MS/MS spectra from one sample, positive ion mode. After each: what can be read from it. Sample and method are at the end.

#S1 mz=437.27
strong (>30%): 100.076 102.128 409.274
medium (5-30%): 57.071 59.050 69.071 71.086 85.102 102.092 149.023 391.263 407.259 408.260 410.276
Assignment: Fragments with one fitting formula: 102.128 C6H16N+, 102.092 C5H12NO+, 100.076 C5H10NO+, 85.102 C6H13+, 71.086 C5H11+, 69.071 C5H9+, 59.050 C3H7O+, 57.071 C4H9+. No confident formula. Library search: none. RT = 48.4 min

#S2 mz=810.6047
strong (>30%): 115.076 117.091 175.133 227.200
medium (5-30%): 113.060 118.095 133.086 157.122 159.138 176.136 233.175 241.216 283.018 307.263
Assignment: Fragments with one fitting formula: 117.091 C6H13O2+, 115.076 C6H11O2+, 113.060 C6H9O2+. No confident formula. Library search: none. RT = 48.3 min

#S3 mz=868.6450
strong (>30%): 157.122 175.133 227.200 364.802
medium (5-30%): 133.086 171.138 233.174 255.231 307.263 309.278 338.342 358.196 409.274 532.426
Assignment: No confident formula. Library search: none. RT = 48.4 min

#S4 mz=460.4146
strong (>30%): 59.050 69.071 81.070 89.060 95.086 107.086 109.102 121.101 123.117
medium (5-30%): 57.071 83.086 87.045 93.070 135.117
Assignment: Fragments with one fitting formula: 135.117 C10H15+, 123.117 C9H15+, 121.101 C9H13+, 109.102 C8H13+, 107.086 C8H11+, 95.086 C7H11+, 93.070 C7H9+, 89.060 C4H9O2+, 87.045 C4H7O2+, 83.086 C6H11+, 81.070 C6H9+, 69.071 C5H9+, 59.050 C3H7O+, 57.071 C4H9+. No confident formula. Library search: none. RT = 48.6 min

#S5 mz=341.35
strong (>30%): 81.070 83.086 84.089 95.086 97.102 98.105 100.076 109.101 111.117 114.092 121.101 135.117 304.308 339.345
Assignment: Fragments with one fitting formula: 135.117 C10H15+, 121.101 C9H13+, 114.092 C6H12NO+, 111.117 C8H15+, 109.101 C8H13+, 100.076 C5H10NO+, 97.102 C7H13+, 95.086 C7H11+, 83.086 C6H11+, 81.070 C6H9+. No confident formula. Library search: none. RT = 48.4 min

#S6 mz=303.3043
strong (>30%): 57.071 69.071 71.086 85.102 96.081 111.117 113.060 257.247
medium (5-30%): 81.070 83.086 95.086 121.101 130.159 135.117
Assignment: Fragments with one fitting formula: 135.117 C10H15+, 121.101 C9H13+, 111.117 C8H15+, 96.081 C6H10N+, 95.086 C7H11+, 85.102 C6H13+, 83.086 C6H11+, 81.070 C6H9+, 71.086 C5H11+, 69.071 C5H9+, 57.071 C4H9+. No confident formula. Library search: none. RT = 48.4 min

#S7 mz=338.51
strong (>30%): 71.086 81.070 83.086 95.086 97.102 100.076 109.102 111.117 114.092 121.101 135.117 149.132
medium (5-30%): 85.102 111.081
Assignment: Fragments with one fitting formula: 135.117 C10H15+, 121.101 C9H13+, 114.092 C6H12NO+, 111.117 C8H15+, 111.081 C7H11O+, 109.102 C8H13+, 100.076 C5H10NO+, 97.102 C7H13+, 95.086 C7H11+, 85.102 C6H13+, 83.086 C6H11+, 81.070 C6H9+, 71.086 C5H11+. No confident formula. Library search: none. RT = 48.4 min

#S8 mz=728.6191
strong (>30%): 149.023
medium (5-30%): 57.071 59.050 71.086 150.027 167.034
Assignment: Fragments with one fitting formula: 71.086 C5H11+, 59.050 C3H7O+, 57.071 C4H9+. No confident formula. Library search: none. RT = 48.3 min

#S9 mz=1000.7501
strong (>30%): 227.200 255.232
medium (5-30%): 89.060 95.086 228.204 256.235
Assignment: Fragments with one fitting formula: 95.086 C7H11+, 89.060 C4H9O2+. No confident formula. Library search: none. RT = 48.4 min

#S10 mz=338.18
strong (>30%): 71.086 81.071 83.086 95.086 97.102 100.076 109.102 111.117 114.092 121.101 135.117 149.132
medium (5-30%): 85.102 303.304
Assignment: Fragments with one fitting formula: 149.132 C11H17+, 135.117 C10H15+, 121.101 C9H13+, 114.092 C6H12NO+, 111.117 C8H15+, 109.102 C8H13+, 100.076 C5H10NO+, 97.102 C7H13+, 95.086 C7H11+, 85.102 C6H13+, 83.086 C6H11+, 81.071 C6H9+, 71.086 C5H11+. No confident formula. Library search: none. RT = 48.4 min

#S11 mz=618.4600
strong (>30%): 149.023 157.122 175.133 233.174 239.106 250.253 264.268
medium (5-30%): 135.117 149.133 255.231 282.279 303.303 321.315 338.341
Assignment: Fragments with one fitting formula: 149.133 C11H17+, 135.117 C10H15+. No confident formula. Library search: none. RT = 48.3 min

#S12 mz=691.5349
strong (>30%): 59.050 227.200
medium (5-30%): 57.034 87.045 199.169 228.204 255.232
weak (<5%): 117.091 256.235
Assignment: Fragments with one fitting formula: 87.045 C4H7O2+, 59.050 C3H7O+, 57.034 C3H5O+. No confident formula. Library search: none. RT = 48.3 min

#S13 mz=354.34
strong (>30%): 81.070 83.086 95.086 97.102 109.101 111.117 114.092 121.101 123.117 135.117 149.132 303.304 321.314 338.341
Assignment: Fragments with one fitting formula: 135.117 C10H15+, 123.117 C9H15+, 121.101 C9H13+, 114.092 C6H12NO+, 111.117 C8H15+, 109.101 C8H13+, 97.102 C7H13+, 95.086 C7H11+, 83.086 C6H11+, 81.070 C6H9+. No confident formula. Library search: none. RT = 48.4 min

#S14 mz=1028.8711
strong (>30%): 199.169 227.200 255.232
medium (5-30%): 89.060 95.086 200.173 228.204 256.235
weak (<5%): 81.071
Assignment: Fragments with one fitting formula: 95.086 C7H11+, 89.060 C4H9O2+. No confident formula. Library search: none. RT = 48.4 min

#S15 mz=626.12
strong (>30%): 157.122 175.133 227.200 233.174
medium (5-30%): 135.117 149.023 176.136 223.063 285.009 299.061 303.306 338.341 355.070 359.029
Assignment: Fragments with one fitting formula: 135.117 C10H15+. No confident formula. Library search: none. RT = 48.5 min

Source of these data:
Sample origin: Theonella swinhoei
Instrument: Q Exactive
Preparation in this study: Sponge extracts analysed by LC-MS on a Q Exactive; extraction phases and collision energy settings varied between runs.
Data set: Theonella swinhoei (white chemotype)
Accession: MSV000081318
